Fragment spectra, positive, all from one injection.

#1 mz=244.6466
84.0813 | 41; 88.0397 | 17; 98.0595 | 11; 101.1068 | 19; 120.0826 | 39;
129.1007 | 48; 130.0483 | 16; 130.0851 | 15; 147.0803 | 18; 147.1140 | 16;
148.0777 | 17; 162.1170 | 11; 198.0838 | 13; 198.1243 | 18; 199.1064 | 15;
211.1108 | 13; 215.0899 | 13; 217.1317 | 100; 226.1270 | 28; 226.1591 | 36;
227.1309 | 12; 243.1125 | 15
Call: Not annotated. It comes off at 1.6 min.

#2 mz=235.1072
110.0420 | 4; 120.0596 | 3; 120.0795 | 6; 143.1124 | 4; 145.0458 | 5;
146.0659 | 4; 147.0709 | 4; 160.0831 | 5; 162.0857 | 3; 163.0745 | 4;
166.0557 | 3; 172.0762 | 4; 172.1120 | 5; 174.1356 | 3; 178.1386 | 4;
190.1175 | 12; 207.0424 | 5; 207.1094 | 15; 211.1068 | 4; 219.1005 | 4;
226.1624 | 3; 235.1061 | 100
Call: Tentative composition C12H15N2O3+. A better scan would help confirm this. It comes off at 1.6 min.

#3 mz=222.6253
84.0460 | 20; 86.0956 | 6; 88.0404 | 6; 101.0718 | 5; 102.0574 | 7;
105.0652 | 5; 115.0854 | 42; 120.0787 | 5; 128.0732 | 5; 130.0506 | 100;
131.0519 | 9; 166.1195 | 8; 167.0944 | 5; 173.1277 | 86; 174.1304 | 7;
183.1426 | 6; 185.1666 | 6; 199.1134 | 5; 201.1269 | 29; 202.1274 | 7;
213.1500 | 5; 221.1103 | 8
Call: No confident match or formula. It comes off at 1.6 min.

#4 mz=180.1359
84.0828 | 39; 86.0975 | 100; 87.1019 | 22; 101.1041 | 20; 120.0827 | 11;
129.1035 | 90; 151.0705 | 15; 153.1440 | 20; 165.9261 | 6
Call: Tentative composition C11H18NO+. A better scan would help confirm this. Much of the strong signal is not assigned to this ion. It comes off at 1.6 min.

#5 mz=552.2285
110.0716 | 2; 136.0751 | 12 "C8H10NO+"; 187.0691 | 5; 203.1015 | 100 "C8H15N2O4+"; 204.1058 | 10;
230.1097 | 3; 244.1320 | 17 "C15H18NO2+"; 245.1298 | 2; 261.1290 | 2; 295.1343 | 3;
311.1728 | 3; 350.1338 | 11; 351.1369 | 3; 366.1721 | 6; 367.1772 | 2;
428.2480 | 6; 444.2432 | 6; 534.2162 | 3; 549.2112 | 2; 549.2529 | 2;
550.1956 | 3; 552.2308 | 21 "precursor"
Call: Ion C24H34N5O10+, likely [M+H]+ of C24H33N5O10; structure open. A better scan would help confirm this. Estimated probability 0.93. It comes off at 1.6 min.
Candidates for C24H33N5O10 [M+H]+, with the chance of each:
- CC(NC(=O)C(N)CC(=O)O)C(=O)NC(Cc1ccc(O)cc1)C(=O)N1CCCC1C(=O)NC(CO)C(=O)O 0.49
- other 0.51

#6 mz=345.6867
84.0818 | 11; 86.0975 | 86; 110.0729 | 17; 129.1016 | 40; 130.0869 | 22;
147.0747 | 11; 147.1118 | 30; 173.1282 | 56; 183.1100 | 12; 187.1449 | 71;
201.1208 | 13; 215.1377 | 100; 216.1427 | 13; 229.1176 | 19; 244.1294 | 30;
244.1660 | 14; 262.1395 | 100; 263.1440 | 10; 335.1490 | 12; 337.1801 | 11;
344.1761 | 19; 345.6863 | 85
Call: By mass alone: 86.0975 C5H12N+, 84.0818 C5H10N+. Possible markers: 86.0975 (leucine or isoleucine immonium). It comes off at 1.6 min.

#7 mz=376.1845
116.0712 | 21 "C5H10NO2+"; 129.1015 | 7 "C6H13N2O+"; 136.0750 | 8 "C8H10NO+"; 157.0983 | 4 "C7H13N2O2+"; 171.1069 | 9;
172.1172 | 5; 205.1150 | 12; 217.0777 | 5; 225.1594 | 5 "C12H21N2O2+"; 227.1758 | 5;
233.1282 | 86 "C13H17N2O2+"; 234.1336 | 7; 245.0775 | 18; 261.1233 | 98 "C14H17N2O3+"; 262.1294 | 26;
263.1332 | 4; 270.1808 | 40; 271.1855 | 9; 279.1332 | 18 "C14H19N2O4+"; 280.1382 | 6;
374.2267 | 6; 376.1855 | 100 "precursor"
Call: Tentatively Pro-Tyr-Pro, O=C(NC(Cc1ccc(O)cc1)C(=O)N1CCCC1C(=O)O)C1CCCN1 or a related isomer (C19H25N3O5, [M+H]+). Estimated probability 0.69. It comes off at 1.7 min.
Candidates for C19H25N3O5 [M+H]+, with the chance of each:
- Pro-Tyr-Pro, O=C(NC(Cc1ccc(O)cc1)C(=O)N1CCCC1C(=O)O)C1CCCN1 0.69
- other 0.31

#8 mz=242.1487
129.0651 | 5 "C5H9N2O2+"; 197.1266 | 25 "C10H17N2O2+"; 198.1302 | 6; 215.1344 | 2; 225.1228 | 100 "C11H17N2O3+";
226.1247 | 15; 242.1479 | 36 "precursor"
Call: Likely CC(C)CC1NC(=O)C(CCC(N)=O)NC1=O or a close isomer (C11H19N3O3, [M+H]+). Estimated probability 0.72. It comes off at 1.7 min.
Candidates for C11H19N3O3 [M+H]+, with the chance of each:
- CC(C)CC1NC(=O)C(CCC(N)=O)NC1=O 0.72
- other 0.28

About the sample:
Sample origin: Staphylococcus epidermidis
Acquired on: maXis
Setting: healthy human skin isolate
Medium: Tryptic Soy Broth
Extract: methanol
Material: bacterial culture supernatant extract
Project: Staphylococcus healthy skin isolates
Repository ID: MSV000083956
